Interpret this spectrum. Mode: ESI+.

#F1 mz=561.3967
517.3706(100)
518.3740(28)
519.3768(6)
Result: [M+Na]+ of C28H58O9; a weak lead is Octaethylene glycol monododecyl ether, CCCCCCCCCCCCOCCOCCOCCOCCOCCOCCOCCOCCO or something close to it. (p = 0.60).
Structure candidates for C28H58O9 [M+Na]+, most likely first: 0.60 Octaethylene glycol monododecyl ether, CCCCCCCCCCCCOCCOCCOCCOCCOCCOCCOCCOCCO; 0.40 something else
Annotated peaks: 517.3706: C26H54NaO8+ loss of C2H4O
